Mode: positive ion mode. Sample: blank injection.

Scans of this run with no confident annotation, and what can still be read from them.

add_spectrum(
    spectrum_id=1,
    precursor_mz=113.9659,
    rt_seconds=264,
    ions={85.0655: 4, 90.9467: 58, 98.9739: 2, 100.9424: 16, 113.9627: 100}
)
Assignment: Likely inorganic or metal-containing ion. (p = 0.80)

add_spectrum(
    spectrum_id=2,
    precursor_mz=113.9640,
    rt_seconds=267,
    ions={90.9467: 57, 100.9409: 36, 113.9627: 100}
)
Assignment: Probably not a sample metabolite as such: iron adduct ion, FeC2H4NO+. (p = 0.96)

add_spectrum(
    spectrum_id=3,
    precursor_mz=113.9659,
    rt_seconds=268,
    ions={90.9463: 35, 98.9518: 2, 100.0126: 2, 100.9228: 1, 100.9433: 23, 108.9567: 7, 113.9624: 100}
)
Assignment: Likely inorganic or metal-containing ion. This scan alone may not settle the call. (p = 0.75)

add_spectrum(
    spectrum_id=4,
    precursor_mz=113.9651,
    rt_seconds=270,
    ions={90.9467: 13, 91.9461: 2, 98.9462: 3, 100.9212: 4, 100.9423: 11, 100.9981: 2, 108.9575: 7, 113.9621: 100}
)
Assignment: Probably not a sample metabolite as such: iron adduct ion, FeC2H4NO+. (p = 0.96)

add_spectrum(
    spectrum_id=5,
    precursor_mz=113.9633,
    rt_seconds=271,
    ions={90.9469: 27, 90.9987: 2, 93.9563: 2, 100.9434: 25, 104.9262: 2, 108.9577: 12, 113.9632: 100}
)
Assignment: Likely inorganic or metal-containing ion. (p = 0.80)

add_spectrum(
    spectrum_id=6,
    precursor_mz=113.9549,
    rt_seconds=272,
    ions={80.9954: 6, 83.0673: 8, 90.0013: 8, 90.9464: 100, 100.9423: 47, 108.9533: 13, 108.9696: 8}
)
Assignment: Likely inorganic or metal-containing ion. (p = 0.80)

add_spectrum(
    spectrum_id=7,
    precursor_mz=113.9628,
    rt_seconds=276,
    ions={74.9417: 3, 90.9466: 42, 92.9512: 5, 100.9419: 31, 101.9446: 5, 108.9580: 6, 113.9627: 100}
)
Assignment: Likely inorganic or metal-containing ion. (p = 0.80)

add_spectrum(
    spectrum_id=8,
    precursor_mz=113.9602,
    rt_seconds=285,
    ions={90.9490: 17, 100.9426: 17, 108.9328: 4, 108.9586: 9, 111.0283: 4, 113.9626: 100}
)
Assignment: Likely inorganic or metal-containing ion. (p = 0.65)

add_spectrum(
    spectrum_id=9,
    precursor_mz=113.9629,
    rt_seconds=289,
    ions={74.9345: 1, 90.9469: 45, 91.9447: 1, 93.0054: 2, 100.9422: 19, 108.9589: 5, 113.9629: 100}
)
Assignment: Likely inorganic or metal-containing ion. (p = 0.80)

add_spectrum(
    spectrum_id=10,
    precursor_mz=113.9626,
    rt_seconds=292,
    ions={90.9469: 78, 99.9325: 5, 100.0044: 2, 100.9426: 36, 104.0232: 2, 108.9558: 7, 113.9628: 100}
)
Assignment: Likely inorganic or metal-containing ion. (p = 0.80)

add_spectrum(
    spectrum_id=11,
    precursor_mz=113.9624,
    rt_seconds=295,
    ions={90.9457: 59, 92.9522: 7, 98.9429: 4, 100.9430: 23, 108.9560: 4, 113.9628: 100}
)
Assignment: Likely inorganic or metal-containing ion. This scan alone may not settle the call. (p = 0.71)

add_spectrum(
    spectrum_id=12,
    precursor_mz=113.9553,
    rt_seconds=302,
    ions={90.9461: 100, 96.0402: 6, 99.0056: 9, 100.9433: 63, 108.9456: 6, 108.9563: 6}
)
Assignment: Likely inorganic or metal-containing ion. (p = 0.80)

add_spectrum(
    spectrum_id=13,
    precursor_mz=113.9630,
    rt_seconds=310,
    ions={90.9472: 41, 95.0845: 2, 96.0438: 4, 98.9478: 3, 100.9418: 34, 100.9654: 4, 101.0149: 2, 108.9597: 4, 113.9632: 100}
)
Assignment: Likely inorganic or metal-containing ion. (p = 0.80)

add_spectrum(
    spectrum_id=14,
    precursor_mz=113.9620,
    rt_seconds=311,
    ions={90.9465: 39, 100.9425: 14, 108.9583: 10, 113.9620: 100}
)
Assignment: Likely inorganic or metal-containing ion. This scan alone may not settle the call. (p = 0.59)

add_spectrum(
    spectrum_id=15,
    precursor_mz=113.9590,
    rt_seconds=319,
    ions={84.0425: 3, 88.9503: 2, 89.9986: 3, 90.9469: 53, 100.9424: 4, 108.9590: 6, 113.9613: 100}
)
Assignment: Likely inorganic or metal-containing ion. (p = 0.80)

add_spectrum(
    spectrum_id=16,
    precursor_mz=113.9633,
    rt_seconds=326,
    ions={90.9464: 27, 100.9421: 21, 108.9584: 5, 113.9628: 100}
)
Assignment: Likely inorganic or metal-containing ion. (p = 0.80)

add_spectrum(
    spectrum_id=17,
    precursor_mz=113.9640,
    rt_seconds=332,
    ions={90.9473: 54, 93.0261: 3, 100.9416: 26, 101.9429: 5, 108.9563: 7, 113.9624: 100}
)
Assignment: Probably not a sample metabolite as such: iron adduct ion, FeC2H4NO+. (p = 0.96)

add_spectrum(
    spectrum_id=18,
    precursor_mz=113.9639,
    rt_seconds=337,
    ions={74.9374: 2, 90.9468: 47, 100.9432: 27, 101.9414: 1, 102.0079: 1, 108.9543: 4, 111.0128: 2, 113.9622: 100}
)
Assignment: Likely inorganic or metal-containing ion. (p = 0.80)

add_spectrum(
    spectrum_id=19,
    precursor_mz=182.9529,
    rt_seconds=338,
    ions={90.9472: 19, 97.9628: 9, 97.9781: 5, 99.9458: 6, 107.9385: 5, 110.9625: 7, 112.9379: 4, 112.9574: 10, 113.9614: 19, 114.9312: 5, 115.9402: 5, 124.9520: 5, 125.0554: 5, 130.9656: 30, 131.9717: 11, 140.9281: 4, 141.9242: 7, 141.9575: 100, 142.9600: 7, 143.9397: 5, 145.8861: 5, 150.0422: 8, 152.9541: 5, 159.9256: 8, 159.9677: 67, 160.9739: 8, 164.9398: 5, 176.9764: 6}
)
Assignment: Likely inorganic or metal-containing ion. (p = 0.65)
